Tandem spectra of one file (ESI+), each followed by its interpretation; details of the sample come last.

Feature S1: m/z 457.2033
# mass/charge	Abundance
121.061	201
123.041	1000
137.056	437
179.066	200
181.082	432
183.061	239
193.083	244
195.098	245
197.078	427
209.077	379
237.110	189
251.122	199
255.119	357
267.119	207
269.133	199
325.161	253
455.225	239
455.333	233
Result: Losses from the precursor: C5H8O4 to 325.161. Candidate ion formulas, none certain: C20H34NaO10+ (score 0.12, explains 91%). tR 11.5 min.

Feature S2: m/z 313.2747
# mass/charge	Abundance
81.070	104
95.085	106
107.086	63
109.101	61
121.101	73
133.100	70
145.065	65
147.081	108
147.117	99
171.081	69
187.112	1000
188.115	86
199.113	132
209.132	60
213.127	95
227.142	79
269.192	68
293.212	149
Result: Ion formula C19H37O3+; adduct and structure open. Some main peaks are unassigned, so the spectrum may be mixed. tR 6.3 min.

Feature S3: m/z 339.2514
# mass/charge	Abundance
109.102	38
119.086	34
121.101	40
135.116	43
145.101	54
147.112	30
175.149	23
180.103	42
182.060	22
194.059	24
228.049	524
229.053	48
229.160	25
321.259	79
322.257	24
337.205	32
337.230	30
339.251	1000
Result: Ion formula C20H35O4+; adduct and structure open. This scan alone may not settle the call. tR 5.5 min.

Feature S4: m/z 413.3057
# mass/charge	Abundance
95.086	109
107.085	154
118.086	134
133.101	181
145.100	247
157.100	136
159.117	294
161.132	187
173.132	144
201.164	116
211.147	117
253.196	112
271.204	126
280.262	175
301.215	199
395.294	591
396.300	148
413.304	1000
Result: Ion formula probably C27H41O3+. Class: Steroids and steroid derivatives. Confidence 0.74. tR 5.3 min.
Peak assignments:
95.086 C7H11+
107.085 C8H11+
133.101 C10H13+
145.100 C11H13+
157.100 C12H13+
159.117 C12H15+
161.132 C12H17+
173.132 C13H17+
201.164 C15H21+
211.147 C16H19+
253.196 C19H25+ (C8H16O3 lost)
271.204 C19H27O+ (C8H14O2 lost)
301.215 C20H29O2+ (C7H12O lost)
395.294 C27H39O2+ (H2O lost)
413.304 C27H41O3+ (precursor)

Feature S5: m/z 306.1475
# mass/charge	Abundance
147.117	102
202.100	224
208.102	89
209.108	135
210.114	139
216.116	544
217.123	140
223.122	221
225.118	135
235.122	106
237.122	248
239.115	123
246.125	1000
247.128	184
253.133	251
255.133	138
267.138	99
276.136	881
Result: Losses from the precursor: CH2O to 276.136, C2H4O2 to 246.125. Candidate ion formulas, none certain: C13H25NO5P+ (score 0.18, explains 79%). tR 6.2 min.

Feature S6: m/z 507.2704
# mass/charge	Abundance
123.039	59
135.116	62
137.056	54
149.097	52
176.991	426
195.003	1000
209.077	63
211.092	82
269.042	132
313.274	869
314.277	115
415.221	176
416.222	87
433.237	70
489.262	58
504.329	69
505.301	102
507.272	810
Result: Likely the lipid LPG 16:0 (C22H45O9P, [M+Na]+). Confidence 0.80. tR 6.7 min.
Peak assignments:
135.116 C10H15+
137.056 C6H10NaO2+
149.097 C10H13O+
176.991 C3H7NaO5P+
211.092 C9H16NaO4+
313.274 C19H37O3+ (C3H8NaO6P lost)
489.262 C22H43NaO8P+ (H2O lost)
507.272 C22H45NaO9P+ (precursor)

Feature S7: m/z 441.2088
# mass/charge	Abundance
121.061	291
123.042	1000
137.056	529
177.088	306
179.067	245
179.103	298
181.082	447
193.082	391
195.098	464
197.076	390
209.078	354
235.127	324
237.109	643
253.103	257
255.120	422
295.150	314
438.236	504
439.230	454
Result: Ion C20H34NaO9+, likely [M+Na]+ of C20H34O9; structure open. Confidence 0.83. tR 12.0 min.
Peak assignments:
121.061 C6H10NaO+
123.042 C5H8NaO2+
137.056 C6H10NaO2+
177.088 C9H14NaO2+
179.067 C8H12NaO3+
179.103 C9H16NaO2+
181.082 C8H14NaO3+
193.082 C9H14NaO3+
195.098 C9H16NaO3+
197.076 C8H14NaO4+
209.078 C9H14NaO4+
237.109 C11H18NaO4+
253.103 C11H18NaO5+ (C9H16O4 lost)
295.150 C14H24NaO5+ (C6H10O4 lost)

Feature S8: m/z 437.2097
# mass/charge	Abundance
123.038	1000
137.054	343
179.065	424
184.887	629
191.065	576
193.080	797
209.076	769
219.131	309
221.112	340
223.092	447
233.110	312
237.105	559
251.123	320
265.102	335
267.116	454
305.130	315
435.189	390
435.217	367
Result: Ion formula probably C21H34NaO8+. This scan alone may not settle the call. Some main peaks are unassigned, so the spectrum may be mixed. tR 10.4 min.

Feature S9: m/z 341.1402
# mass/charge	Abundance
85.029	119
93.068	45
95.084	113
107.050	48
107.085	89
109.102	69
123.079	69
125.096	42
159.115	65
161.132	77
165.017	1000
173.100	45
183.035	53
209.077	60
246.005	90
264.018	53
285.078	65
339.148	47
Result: Tentatively 8-Prenylnaringenin, CC(C)=CCc1c(O)cc(O)c2c1OC(c1ccc(O)cc1)CC2=O (C20H20O5, [M+H]+). Confidence 0.58. tR 5.6 min.
Candidates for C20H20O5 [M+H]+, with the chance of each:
8-Prenylnaringenin, CC(C)=CCc1c(O)cc(O)c2c1OC(c1ccc(O)cc1)CC2=O, p=0.58
6-Prenylnaringenin, CC(C)=CCc1c(O)cc2c(c1O)C(=O)CC(c1ccc(O)cc1)O2, p=0.04
none of these, p=0.38
Peak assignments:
85.029 C4H5O2+
93.068 C7H9+
95.084 C7H11+
107.050 C7H7O+
107.085 C8H11+
109.102 C8H13+
123.079 C8H11O+
125.096 C8H13O+
159.115 C12H15+ (C8H6O5 lost)
161.132 C12H17+ (C8H4O5 lost)
165.017 C8H5O4+ (C12H16O lost)
285.078 C16H13O5+ (C4H8 lost)

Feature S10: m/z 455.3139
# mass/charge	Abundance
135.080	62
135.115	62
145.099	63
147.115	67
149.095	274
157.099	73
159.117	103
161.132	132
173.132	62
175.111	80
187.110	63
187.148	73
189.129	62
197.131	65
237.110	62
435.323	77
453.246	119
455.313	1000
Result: Unknown. tR 5.4 min.

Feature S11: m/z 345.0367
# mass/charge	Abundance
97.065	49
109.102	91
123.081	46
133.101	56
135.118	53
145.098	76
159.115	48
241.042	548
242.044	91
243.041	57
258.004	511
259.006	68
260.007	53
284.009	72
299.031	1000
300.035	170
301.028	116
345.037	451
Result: Ion C16H13N2O3S2+, likely [M+H]+ of C16H12N2O3S2; structure open. Confidence 0.78. tR 5.3 min.
Candidates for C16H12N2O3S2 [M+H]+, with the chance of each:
COc1ccc2c(ccc3nc(C4=NC(C(=O)O)CS4)sc32)c1 (in silico), p=0.09
O=C(O)C1CSC(C2=NC3=CC(C=c4cc(O)ccc4=C3)S2)=N1, p=0.03
none of these, p=0.88
Peak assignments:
258.004 C13H8NOS2+ (C3H5NO2 lost)
299.031 C15H11N2OS2+ (CH2O2 lost)
345.037 C16H13N2O3S2+ (precursor)

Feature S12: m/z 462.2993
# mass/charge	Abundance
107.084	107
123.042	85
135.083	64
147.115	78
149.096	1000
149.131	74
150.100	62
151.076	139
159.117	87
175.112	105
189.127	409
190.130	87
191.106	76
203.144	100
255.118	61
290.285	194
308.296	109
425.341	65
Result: Likely the lipid LPE O-18:3 (C23H44NO6P, [M+H]+). This scan alone may not settle the call. Confidence 0.83. tR 6.5 min.
Peak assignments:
107.084 C8H11+
123.042 C7H7O2+
149.096 C10H13O+
149.131 C11H17+
151.076 C9H11O2+
159.117 C12H15+
175.112 C12H15O+
189.127 C13H17O+
191.106 C12H15O2+
203.144 C14H19O+
290.285 C20H36N+ (C3H9O6P lost)
308.296 C20H38NO+ (C3H7O5P lost)

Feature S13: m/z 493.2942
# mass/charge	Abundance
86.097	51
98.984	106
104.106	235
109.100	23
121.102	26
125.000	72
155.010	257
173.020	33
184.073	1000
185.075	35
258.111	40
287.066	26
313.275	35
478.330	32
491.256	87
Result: Small ions: 104.106 C5H14NO+, 86.097 C5H12N+. Possible markers: 104.106 (choline). tR 6.7 min.

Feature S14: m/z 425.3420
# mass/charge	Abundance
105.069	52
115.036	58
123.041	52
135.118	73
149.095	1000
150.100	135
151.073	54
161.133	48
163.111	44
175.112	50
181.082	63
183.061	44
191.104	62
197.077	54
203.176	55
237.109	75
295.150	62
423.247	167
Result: Ion formula probably C29H45O2+. Confidence 0.90. tR 7.1 min.
Candidates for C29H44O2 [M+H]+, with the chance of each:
alpha-Tocotrienol, CC(C)=CCCC(C)=CCCC(C)=CCCC1(C)CCc2c(C)c(O)c(C)c(C)c2O1, p=0.49
CCC(C)=CCCC(C)=CCCC(C)=CCCC1CCc2c(C)c(O)c(C)c(C)c2O1, p=0.04
none of these, p=0.47
Peak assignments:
105.069 C8H9+
149.095 C10H13O+
161.133 C12H17+
163.111 C11H15O+
175.112 C12H15O+
191.104 C12H15O2+

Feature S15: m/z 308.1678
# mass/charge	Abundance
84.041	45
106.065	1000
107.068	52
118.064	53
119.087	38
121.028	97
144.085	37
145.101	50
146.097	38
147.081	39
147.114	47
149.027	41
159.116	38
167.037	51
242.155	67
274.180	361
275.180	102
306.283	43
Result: Losses from the precursor: H2S to 274.180. Candidate ion formulas, none certain: C17H26NO2S+ (score 0.43, explains 77%). tR 6.9 min.

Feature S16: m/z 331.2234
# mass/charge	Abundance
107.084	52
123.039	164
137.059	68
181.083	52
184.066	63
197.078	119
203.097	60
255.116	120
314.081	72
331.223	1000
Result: Ion formula probably C21H31O3+. This scan alone may not settle the call. tR 7.6 min.

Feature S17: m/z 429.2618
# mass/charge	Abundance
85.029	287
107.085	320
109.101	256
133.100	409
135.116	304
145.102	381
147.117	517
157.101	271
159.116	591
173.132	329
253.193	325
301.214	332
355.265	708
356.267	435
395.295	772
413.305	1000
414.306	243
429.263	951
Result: Ion formula probably C24H38NaO5+. This scan alone may not settle the call. Confidence 0.78. tR 5.3 min.
Peak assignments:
85.029 C4H5O2+
107.085 C8H11+
109.101 C8H13+
135.116 C10H15+
145.102 C11H13+
147.117 C11H15+
157.101 C12H13+
173.132 C13H17+
355.265 C24H35O2+ (H3NaO3 lost)
429.263 C24H38NaO5+ (precursor)

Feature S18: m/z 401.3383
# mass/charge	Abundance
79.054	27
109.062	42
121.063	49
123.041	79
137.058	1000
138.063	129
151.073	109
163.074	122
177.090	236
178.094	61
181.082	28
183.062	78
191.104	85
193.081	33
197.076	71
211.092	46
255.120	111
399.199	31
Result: Ion formula probably C27H45O2+. This scan alone may not settle the call. Confidence 0.75. tR 8.3 min.
Peak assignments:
121.063 C8H9O+
137.058 C8H9O2+
151.073 C9H11O2+
163.074 C10H11O2+
177.090 C11H13O2+

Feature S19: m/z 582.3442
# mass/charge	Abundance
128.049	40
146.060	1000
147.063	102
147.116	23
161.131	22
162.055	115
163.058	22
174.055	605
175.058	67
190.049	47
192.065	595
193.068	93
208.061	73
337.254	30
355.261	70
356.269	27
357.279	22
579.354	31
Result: Candidate ion formulas, none certain: C34H48NO7+ (score 0.22, explains 90%). tR 6.0 min.

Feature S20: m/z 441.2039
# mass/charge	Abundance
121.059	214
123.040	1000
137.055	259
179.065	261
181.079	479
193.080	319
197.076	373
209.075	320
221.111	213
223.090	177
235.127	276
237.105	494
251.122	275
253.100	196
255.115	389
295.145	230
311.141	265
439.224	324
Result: Ion formula C20H34NaO9+; adduct and structure open. This scan alone may not settle the call. Some main peaks are unassigned, so the spectrum may be mixed. tR 10.5 min.

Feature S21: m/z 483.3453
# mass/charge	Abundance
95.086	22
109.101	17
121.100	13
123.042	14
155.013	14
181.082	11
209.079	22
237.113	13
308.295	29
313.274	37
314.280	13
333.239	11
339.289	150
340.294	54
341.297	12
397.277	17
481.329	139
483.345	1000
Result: Small ions: 109.101 C8H13+, 95.086 C7H11+. Candidate ion formulas, none certain: C26H47N2O6+ (score 0.10, explains 93%). tR 6.6 min.

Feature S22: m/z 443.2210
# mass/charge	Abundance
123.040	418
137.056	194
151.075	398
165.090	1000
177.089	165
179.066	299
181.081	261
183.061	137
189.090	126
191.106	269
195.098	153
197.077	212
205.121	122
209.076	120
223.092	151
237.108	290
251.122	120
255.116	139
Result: Candidate ion formulas, none certain: C21H35N2O6S+ (score 0.08, explains 100%). tR 8.3 min.

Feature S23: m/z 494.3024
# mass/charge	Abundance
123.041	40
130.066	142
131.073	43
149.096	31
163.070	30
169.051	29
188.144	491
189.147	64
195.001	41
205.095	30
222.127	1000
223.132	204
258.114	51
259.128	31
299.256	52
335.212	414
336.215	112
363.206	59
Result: Ion C29H40N3O4+, likely [M+H]+ of C29H39N3O4; structure open. Class: Carboxylic acids and derivatives. Confidence 0.85. tR 6.4 min.
Peak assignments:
130.066 C9H8N+
188.144 C13H18N+
222.127 C16H16N+
258.114 C15H16NO3+
335.212 C22H27N2O+ (C7H13NO3 lost)

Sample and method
Organism or sample type: Mus musculus
Mass spectrometer: maXis
Preparation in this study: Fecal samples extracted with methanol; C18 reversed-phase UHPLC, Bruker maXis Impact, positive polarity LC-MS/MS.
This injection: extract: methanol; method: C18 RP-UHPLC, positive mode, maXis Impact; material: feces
Project: SEED Mouse Fecal
